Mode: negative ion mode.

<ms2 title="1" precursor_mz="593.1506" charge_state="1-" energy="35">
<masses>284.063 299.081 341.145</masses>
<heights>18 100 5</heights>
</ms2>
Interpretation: Ion formula C27H29O15-; adduct and structure open. This ion alone may not settle the call. Some main peaks are unassigned, so the spectrum may be mixed. Eluted at 46.6 min.

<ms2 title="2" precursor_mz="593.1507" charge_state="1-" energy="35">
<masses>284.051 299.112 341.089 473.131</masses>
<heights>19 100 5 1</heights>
<assignment>"" "C14H19O7-" "C15H17O9-" ""</assignment>
</ms2>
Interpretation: Tentative composition C27H29O15-. Estimated probability 0.62. Eluted at 46.5 min.
Possible structures for C27H30O15 [M-H]- (probability): kaempferol-3-O-rutinoside, CC1OC(OCC2OC(Oc3c(-c4ccc(O)cc4)oc4cc(O)cc(O)c4c3=O)C(O)C(O)C2O)C(O)C(O)C1O: 15%; other: 85%

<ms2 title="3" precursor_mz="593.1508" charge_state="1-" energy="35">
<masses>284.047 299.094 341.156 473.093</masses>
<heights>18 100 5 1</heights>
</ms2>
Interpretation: Tentative composition C27H29O15-. This scan alone may not settle the call. Eluted at 46.5 min.

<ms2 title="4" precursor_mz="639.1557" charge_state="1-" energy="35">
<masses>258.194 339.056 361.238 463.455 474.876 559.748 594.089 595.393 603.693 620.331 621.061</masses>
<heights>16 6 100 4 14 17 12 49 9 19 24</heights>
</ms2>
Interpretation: Ion formula C28H31O17-; adduct and structure open. Some main peaks are unassigned, so the spectrum may be mixed. Eluted at 46.6 min.

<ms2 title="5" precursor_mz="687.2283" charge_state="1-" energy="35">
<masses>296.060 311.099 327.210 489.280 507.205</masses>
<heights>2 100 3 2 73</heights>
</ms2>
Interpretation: Candidate ion formulas, none certain: C38H41O8P2- 0.27. Eluted at 46.5 min.

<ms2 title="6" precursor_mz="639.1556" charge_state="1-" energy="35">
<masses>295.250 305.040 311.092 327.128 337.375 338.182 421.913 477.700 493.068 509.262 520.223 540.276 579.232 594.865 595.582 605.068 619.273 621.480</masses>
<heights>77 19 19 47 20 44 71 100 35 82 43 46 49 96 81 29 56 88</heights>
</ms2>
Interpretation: Tentative composition C28H31O17-. Some main peaks are unassigned, so the spectrum may be mixed. Eluted at 46.4 min.

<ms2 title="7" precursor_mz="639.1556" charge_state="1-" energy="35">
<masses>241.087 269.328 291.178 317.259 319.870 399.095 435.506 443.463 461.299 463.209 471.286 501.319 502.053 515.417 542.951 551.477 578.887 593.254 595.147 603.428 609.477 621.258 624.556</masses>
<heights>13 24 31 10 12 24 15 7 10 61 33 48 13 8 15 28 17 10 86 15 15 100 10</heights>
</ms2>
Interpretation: Tentative composition C28H31O17-. Some main peaks are unassigned, so the spectrum may be mixed. Eluted at 46.4 min.

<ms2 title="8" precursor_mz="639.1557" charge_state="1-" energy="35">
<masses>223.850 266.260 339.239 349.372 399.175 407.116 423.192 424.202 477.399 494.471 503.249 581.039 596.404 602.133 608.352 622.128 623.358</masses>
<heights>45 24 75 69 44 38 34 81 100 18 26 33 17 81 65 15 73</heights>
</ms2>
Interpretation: Ion formula C28H31O17-; adduct and structure open. This scan alone may not settle the call. Some main peaks are unassigned, so the spectrum may be mixed. Eluted at 46.5 min.

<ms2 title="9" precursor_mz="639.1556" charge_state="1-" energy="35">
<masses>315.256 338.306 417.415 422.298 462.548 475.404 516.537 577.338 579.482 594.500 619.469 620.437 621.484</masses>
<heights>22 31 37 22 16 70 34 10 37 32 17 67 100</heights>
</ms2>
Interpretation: Ion formula C28H31O17-; adduct and structure open. This scan alone may not settle the call. Some main peaks are unassigned, so the spectrum may be mixed. Eluted at 46.5 min.

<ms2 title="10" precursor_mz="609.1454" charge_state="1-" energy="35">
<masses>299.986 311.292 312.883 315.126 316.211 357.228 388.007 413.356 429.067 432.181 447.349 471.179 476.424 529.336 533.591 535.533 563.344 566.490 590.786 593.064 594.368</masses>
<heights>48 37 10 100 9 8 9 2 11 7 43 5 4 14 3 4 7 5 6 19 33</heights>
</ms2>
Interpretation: Tentative composition C27H29O16-. This scan alone may not settle the call. Some main peaks are unassigned, so the spectrum may be mixed. Eluted at 46.5 min.

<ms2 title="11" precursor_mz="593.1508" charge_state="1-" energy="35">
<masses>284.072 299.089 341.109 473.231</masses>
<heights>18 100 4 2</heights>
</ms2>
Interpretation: Tentative composition C27H29O15-. This scan alone may not settle the call. Eluted at 46.5 min.

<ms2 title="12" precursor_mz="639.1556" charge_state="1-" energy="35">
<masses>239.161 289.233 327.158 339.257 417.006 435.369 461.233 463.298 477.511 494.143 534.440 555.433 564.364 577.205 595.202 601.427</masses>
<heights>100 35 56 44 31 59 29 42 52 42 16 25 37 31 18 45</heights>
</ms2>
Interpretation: Tentative composition C28H31O17-. This ion alone may not settle the call. Some main peaks are unassigned, so the spectrum may be mixed. Eluted at 46.5 min.

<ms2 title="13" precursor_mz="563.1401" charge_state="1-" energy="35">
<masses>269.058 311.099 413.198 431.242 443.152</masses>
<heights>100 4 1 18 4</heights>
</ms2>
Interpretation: Ion formula C26H27O14-; adduct and structure open. This scan alone may not settle the call. Some main peaks are unassigned, so the spectrum may be mixed. Eluted at 46.4 min.

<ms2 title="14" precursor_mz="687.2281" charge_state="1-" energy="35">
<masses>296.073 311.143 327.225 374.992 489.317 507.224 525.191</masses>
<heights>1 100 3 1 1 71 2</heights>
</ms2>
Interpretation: Candidate ion formulas, none certain: C26H45N2O15P2- 0.13. Eluted at 46.4 min.

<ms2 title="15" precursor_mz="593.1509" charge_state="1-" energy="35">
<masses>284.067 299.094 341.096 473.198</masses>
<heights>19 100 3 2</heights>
<assignment>"" "C17H15O5-" "" ""</assignment>
</ms2>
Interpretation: C27H29O15-; most likely C26H28O13 as [M+HCOO]-. No structure assigned. Estimated probability 0.71. Eluted at 46.4 min.
Possible structures for C26H28O13 [M+HCOO]- (probability): COc1ccc2c(c1OC)OC1c3ccc(OC4OC(COC(=O)CC(=O)O)C(O)C(O)C4O)cc3OCC21: 31%; other: 69%

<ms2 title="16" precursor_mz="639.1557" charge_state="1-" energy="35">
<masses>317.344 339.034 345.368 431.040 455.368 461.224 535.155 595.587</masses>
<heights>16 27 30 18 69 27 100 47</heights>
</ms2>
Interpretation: Ion formula C28H31O17-; adduct and structure open. This scan alone may not settle the call. Some main peaks are unassigned, so the spectrum may be mixed. Eluted at 46.5 min.

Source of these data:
Listed for the study as a whole: Petroselinum crispum, blank sample
MS platform: LTQ-FT (Thermo Fisher Scientific)
Sample: tissue: root; cultivar: Paramount; organism: Petroselinum crispum
Dataset: LC-MS analysis of parsley
Accession: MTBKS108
